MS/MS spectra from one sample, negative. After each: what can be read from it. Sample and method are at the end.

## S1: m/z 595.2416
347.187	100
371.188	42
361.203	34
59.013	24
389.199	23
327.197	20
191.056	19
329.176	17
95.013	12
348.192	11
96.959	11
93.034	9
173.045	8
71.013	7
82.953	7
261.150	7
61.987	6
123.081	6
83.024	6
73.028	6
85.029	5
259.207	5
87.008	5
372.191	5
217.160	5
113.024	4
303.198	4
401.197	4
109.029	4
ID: Fragment formulas: 371.188 C22H27O5-, 361.203 C21H29O5-, 347.187 C20H27O5-. Best ion formula, uncertain: C29H39O13-. Energy setting: 27.5.

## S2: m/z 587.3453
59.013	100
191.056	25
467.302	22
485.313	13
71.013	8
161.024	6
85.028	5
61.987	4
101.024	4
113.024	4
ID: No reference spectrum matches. Ranked ion formulas (unconfirmed): C31H47N4O7-, score 0.15. Energy setting: 27.5.

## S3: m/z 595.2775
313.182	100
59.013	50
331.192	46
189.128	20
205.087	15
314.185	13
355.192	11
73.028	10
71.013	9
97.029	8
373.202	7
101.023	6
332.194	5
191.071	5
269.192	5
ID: Fragments: 331.192 C20H27O4-, 313.182 C20H25O3-. Best ion formula, uncertain: C30H43O12-. Energy setting: 27.5.

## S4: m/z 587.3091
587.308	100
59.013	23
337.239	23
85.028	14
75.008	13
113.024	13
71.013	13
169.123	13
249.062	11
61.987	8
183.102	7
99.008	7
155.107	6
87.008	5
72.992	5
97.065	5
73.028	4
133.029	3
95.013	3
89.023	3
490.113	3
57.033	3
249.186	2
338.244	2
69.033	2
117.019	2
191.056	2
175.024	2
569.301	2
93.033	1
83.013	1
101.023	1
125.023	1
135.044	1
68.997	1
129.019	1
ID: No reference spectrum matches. Ranked ion formulas (unconfirmed): C30H43N4O8-, score 0.21. Energy setting: 27.5.

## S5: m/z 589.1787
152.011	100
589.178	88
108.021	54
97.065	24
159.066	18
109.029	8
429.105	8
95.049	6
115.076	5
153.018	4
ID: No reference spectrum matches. Ranked ion formulas (unconfirmed): C26H29N4O12-, score 0.12. Small ions: 108.021 C4H2N3O-. Energy setting: 27.5.

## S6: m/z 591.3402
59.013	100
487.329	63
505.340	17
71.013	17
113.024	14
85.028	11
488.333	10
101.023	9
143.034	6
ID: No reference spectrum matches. Ranked ion formulas (unconfirmed): C30H47N4O8-, score 0.11. Mass differences fit C3H2O3 to 505.340. Energy setting: 27.5.

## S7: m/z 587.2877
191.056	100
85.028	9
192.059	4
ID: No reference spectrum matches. Ranked ion formulas (unconfirmed): C33H39N4O6-, score 0.14. Energy setting: 27.5.

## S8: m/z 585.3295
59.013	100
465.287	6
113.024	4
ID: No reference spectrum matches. Ranked ion formulas (unconfirmed): C31H45N4O7-, score 0.12. Energy setting: 27.5.

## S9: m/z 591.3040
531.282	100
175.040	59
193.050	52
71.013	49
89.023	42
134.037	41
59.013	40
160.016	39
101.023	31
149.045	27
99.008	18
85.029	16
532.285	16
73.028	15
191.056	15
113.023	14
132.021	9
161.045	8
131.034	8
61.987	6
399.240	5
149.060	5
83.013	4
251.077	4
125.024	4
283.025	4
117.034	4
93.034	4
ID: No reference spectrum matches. Ranked ion formulas (unconfirmed): C29H43N4O9-, score 0.12. Mass differences fit C2H4O2 to 531.282. Energy setting: 27.5.

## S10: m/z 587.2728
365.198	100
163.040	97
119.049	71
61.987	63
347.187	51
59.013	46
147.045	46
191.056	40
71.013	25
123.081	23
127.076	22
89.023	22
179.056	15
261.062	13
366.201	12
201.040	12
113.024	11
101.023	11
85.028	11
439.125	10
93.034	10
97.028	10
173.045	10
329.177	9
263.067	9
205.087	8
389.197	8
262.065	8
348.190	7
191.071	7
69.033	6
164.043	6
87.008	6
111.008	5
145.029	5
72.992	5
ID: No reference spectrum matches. Ranked ion formulas (unconfirmed): C29H39N4O9-, score 0.08. Energy setting: 27.5.

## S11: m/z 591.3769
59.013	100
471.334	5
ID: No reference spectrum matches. Ranked ion formulas (unconfirmed): C31H51N4O7-, score 0.15. Energy setting: 27.5.

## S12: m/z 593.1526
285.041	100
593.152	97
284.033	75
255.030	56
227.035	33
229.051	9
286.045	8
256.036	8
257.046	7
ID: Main product ions: 285.041 C15H9O6-, 257.046 C14H9O5-, 229.051 C13H9O4-, 227.035 C13H7O4-. [M-H]- of C27H30O15; a weak lead is kaempferol-3-O-rutinoside, CC1OC(OCC2OC(Oc3c(-c4ccc(O)cc4)oc4cc(O)cc(O)c4c3=O)C(O)C(O)C2O)C(O)C(O)C1O or something close to it. Likely class: Flavonoids. Energy setting: 27.5.
Possible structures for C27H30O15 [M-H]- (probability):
- kaempferol-3-O-rutinoside, CC1OC(OCC2OC(Oc3c(-c4ccc(O)cc4)oc4cc(O)cc(O)c4c3=O)C(O)C(O)C2O)C(O)C(O)C1O: 0.67
- Kaempferol-3-O-glucoside-3''-rhamnoside, CC1OC(OC2C(O)C(CO)OC(Oc3c(-c4ccc(O)cc4)oc4cc(O)cc(O)c4c3=O)C2O)C(O)C(O)C1O: 0.03
- Kaempferol-7-O-neohesperidoside, CC1OC(OC2C(Oc3c(-c4ccc(O)cc4)oc4cc(O)cc(O)c4c3=O)OC(CO)C(O)C2O)C(O)C(O)C1O: 0.03
- not listed: 0.27

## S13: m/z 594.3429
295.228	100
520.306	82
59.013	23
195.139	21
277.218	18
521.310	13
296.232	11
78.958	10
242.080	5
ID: Fragment formulas: 520.306 C25H47NO8P-, 295.228 C18H31O3-, 277.218 C18H29O2-, 242.080 C7H17NO6P-, 195.139 C12H19O2-. A weak lead: LPC 18:2;O, C26H50NO8P, [M+CH3COO]-. Energy setting: 27.5.

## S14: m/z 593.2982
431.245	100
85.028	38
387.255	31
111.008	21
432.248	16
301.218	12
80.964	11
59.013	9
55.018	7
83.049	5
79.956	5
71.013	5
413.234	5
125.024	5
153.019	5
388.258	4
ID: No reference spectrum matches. Ranked ion formulas (unconfirmed): C32H41N4O7-, score 0.08. Mass differences fit C6H10O5 to 431.245. Energy setting: 27.5.

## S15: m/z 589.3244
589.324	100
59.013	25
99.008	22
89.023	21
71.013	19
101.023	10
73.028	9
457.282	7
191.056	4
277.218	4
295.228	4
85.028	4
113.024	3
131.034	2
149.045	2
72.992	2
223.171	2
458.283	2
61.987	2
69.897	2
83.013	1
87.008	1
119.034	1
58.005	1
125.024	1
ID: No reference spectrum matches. Ranked ion formulas (unconfirmed): C30H45N4O8-, score 0.11. Mass differences fit C5H8O4 to 457.282. Energy setting: 27.5.

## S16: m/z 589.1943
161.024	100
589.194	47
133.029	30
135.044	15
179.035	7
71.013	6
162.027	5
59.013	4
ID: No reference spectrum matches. Ranked ion formulas (unconfirmed): C30H29N4O9-, score 0.09. Energy setting: 27.5.

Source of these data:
Study organism: Solidago canadensis
Instrument: Q Exactive
Study: Reference metabolome of Solidago canadensis, several tissues, redundant spectra removed
